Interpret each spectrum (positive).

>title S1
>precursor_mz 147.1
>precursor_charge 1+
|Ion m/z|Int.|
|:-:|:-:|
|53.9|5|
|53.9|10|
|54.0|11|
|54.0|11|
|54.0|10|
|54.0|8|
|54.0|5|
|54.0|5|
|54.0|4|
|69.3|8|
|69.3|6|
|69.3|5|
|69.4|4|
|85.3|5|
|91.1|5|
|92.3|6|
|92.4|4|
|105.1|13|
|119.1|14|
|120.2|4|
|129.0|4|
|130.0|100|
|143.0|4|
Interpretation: [M+H]+ of C5H10N2O3; a weak lead is Glutamine, NC(=O)CCC(N)C(=O)O or something close to it. This scan alone may not settle the call. Elutes at 5.4 min.
Ranked candidates for C5H10N2O3 [M+H]+: Glutamine, NC(=O)CCC(N)C(=O)O, p=25% | something else, p=75%

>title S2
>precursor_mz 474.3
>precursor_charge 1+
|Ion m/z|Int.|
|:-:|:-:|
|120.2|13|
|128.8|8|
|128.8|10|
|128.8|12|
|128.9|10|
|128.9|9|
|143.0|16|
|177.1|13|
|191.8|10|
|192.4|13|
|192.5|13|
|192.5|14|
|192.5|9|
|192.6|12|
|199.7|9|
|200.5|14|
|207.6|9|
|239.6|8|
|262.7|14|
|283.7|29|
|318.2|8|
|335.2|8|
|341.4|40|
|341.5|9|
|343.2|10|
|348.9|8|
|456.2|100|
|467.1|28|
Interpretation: Ion formula probably C23H40NO7S+. Another ion of the same compound would help confirm this. Elutes at 5.9 min.

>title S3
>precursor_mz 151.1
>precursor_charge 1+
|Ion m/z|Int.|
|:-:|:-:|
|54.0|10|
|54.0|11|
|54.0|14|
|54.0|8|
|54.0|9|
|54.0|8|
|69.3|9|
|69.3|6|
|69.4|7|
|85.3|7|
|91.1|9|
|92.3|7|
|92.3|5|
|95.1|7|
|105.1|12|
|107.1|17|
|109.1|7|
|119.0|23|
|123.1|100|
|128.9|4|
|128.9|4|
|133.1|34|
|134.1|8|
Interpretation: Ion C9H11O2+, likely [M+H]+ of C9H10O2; structure open. This scan alone may not settle the call. Elutes at 6.2 min.
Ranked candidates for C9H10O2 [M+H]+: 2-Methoxy-4-vinylphenol, C=Cc1ccc(O)c(OC)c1, p=21% | 4-ethylidene-2-methoxycyclohexa-2,5-dien-1-one, CC=C1C=CC(=O)C(OC)=C1, p=8% | 5-ethylidene-3-methoxy-4-methylidenecyclopent-2-en-1-one, C=C1C(OC)=CC(=O)C1=CC, p=4% | something else, p=67%

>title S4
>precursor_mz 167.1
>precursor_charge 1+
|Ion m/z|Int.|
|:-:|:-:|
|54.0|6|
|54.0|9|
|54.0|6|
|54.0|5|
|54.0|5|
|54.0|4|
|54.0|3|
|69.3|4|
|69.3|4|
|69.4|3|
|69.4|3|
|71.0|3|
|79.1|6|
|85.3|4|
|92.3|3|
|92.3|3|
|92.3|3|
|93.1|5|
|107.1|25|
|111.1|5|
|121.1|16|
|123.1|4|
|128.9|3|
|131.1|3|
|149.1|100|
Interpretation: Ion formula C10H15O2+; adduct and structure open. This scan alone may not settle the call. Elutes at 5.4 min.
Ranked candidates for C10H14O2 [M+H]+: 3-Hydroxy-5-isopropenyl-2-methyl-2-cyclohexen-1-one, C=C(C)C1CC(=O)C(C)=C(O)C1, p=17% | Wine lactone, CC1=CC2OC(=O)C(C)C2CC1, p=12% | Nepetalactone, CC1=COC(=O)C2C(C)CCC12, p=9% | Rotundifolone, CC(C)=C1CCC2(C)OC2C1=O, p=9% | something else, p=53%

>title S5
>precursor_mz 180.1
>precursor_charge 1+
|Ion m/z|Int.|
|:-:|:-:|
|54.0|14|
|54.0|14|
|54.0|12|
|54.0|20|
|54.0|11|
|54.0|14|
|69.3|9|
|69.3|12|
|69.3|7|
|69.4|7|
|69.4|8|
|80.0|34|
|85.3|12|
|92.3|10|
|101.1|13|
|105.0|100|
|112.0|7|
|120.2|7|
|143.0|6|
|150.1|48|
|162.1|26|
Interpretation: Ion formula C9H10NO3+; adduct and structure open. This scan alone may not settle the call. Elutes at 5.5 min.

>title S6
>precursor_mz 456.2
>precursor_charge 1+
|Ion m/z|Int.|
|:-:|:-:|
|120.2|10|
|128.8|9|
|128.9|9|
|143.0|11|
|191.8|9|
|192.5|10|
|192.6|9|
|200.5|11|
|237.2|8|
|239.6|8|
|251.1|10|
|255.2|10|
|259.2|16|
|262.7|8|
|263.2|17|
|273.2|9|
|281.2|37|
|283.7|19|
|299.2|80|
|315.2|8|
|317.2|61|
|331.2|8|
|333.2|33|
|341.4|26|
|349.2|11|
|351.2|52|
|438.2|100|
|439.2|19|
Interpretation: Ion C23H38NO6S+, likely [M+H]+ of C23H37NO6S; structure open. This scan alone may not settle the call. Elutes at 5.9 min.

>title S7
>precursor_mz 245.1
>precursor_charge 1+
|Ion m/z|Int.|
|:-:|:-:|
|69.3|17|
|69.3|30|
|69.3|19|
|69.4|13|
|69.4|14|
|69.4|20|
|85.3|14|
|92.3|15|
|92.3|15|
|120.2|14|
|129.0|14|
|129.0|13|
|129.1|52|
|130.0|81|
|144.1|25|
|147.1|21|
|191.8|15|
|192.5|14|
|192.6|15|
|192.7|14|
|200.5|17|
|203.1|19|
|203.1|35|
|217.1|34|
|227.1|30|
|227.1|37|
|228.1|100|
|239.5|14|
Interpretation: Ion formula C11H21N2O4+; adduct and structure open. This scan alone may not settle the call. Elutes at 5.4 min.

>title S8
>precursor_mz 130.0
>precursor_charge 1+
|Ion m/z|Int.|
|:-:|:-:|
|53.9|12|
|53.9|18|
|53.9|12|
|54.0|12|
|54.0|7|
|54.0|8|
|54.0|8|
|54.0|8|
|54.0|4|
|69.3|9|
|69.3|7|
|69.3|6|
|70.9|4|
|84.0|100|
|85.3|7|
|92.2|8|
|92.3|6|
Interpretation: Ion formula probably C5H8NO3+. This scan alone may not settle the call. Elutes at 5.8 min.
Ranked candidates for C5H7NO3 [M+H]+: Pyroglutamic acid, O=C1CCC(C(=O)O)N1, p=15% | 4-hydroxy-2,3-dihydro-1H-pyrrole-2-carboxylic acid, O=C(O)C1CC(O)=CN1, p=7% | something else, p=78%

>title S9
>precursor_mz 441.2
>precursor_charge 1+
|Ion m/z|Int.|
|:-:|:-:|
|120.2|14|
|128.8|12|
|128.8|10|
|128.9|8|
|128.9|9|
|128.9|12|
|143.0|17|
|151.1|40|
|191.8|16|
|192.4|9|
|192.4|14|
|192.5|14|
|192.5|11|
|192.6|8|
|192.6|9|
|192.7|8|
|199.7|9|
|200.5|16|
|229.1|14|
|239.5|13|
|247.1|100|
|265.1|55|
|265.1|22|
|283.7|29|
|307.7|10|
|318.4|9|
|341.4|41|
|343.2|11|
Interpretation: Ion formula probably C21H29O10+. This scan alone may not settle the call. Elutes at 6.1 min.

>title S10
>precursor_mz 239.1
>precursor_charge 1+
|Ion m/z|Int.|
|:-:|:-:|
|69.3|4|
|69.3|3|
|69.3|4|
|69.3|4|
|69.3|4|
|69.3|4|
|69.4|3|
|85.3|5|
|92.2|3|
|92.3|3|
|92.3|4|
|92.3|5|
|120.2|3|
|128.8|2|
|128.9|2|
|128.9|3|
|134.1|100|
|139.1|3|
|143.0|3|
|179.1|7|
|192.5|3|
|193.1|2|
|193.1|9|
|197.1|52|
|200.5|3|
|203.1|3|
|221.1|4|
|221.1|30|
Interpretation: Ion C12H19N2O3+, likely [M+H]+ of C12H18N2O3; structure open. This scan alone may not settle the call. Elutes at 5.6 min.
Ranked candidates for C12H18N2O3 [M+H]+: CC(=O)NC(CCCCn1cccc1)C(=O)O (in silico), p=16% | something else, p=84%

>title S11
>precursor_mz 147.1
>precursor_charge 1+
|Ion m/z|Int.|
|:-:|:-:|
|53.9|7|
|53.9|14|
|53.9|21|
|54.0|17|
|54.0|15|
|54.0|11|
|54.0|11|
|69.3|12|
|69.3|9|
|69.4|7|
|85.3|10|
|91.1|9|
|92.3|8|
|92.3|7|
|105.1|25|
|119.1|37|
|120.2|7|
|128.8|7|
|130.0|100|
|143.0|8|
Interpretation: Ion formula probably C5H11N2O3+. This scan alone may not settle the call. Elutes at 6.2 min.

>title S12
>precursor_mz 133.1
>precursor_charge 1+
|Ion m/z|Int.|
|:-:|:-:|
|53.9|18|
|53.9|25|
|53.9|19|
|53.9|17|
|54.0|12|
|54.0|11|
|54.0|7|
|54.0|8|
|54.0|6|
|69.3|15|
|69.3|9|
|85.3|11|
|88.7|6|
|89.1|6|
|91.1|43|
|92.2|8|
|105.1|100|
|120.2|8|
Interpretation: Ion formula probably C10H13+. May be an in-source fragment. Elutes at 5.8 min.

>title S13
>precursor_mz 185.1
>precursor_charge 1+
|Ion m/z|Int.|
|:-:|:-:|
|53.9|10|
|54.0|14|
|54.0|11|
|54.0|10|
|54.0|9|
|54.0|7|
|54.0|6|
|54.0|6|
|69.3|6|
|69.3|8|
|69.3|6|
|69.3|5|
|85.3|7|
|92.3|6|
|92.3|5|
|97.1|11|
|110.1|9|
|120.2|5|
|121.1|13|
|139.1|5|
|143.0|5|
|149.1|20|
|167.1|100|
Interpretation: Ion C10H17O3+, likely [M+H]+ of C10H16O3; structure open. This scan alone may not settle the call. Elutes at 5.4 min.

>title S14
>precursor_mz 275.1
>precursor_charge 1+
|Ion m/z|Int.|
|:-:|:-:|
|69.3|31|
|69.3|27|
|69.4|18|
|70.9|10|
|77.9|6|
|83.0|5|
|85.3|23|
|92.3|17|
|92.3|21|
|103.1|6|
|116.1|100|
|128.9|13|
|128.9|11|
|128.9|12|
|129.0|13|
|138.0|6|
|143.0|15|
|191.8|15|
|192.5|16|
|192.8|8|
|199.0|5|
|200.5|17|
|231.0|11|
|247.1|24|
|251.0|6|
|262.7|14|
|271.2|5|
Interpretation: Ion formula C11H19N2O4S+; adduct and structure open. This scan alone may not settle the call. Elutes at 5.1 min.

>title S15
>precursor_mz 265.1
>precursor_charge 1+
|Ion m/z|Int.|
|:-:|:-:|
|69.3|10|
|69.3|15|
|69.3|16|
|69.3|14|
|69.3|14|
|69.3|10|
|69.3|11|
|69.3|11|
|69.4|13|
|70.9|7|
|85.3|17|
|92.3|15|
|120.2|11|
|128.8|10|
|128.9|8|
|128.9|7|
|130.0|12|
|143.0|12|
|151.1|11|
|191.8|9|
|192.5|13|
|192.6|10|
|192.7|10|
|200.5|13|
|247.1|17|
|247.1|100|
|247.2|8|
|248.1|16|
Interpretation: Ion formula probably C15H21O4+. This scan alone may not settle the call. Elutes at 6.1 min.

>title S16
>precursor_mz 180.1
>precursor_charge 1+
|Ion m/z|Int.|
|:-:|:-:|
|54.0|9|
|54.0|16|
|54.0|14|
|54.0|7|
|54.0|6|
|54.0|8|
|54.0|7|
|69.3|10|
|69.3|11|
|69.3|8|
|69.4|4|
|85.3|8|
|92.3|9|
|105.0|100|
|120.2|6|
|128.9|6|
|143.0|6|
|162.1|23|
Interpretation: Tentatively Hippuric acid, O=C(O)CNC(=O)c1ccccc1 (C9H9NO3, [M+H]+). Likely class: Benzene and substituted derivatives. This scan alone may not settle the call. Elutes at 6.3 min.
Ranked candidates for C9H9NO3 [M+H]+: Hippuric acid, O=C(O)CNC(=O)c1ccccc1, p=59% | something else, p=41%

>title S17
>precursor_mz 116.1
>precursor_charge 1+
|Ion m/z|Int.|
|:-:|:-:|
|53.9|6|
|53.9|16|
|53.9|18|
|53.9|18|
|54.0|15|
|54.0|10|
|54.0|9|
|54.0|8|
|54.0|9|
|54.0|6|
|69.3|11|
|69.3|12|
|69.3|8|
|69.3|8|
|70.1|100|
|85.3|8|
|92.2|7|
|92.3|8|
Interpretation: Ion formula C5H10NO2+; adduct and structure open. This scan alone may not settle the call. Elutes at 6.0 min.

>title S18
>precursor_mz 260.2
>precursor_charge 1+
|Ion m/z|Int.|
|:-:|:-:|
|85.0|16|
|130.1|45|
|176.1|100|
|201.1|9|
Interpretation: Ion formula probably C13H26NO4+. This scan alone may not settle the call. Elutes at 5.3 min.

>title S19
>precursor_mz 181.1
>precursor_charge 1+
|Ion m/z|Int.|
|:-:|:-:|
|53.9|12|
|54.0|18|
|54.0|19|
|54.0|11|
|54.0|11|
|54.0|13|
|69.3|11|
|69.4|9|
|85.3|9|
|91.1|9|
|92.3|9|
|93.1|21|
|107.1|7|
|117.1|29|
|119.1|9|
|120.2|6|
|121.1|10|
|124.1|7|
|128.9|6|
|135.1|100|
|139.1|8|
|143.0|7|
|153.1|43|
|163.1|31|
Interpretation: Ion formula C10H13O3+; adduct and structure open. This scan alone may not settle the call. Elutes at 6.2 min.

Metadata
Organism: Homo sapiens
Acquired on: LTQ Orbitrap
Study design: Postprandial urine metabolomics in a randomized, single-blinded, two-arm trial of bilberry (Vaccinium myrtillus) and blueberry (Vaccinium corymbosum) supplements. Urine was collected at baseline and several times after intake to follow metabolite kinetics. The data were used to test feature-based molecular networking with nutrition-specific spectral libraries.
Method: positive ionization, DDA, LTQ Orbitrap
Treatment: blueberry (Vaccinium corymbosum) supplement
Material: urine
Time: 48 h
Project: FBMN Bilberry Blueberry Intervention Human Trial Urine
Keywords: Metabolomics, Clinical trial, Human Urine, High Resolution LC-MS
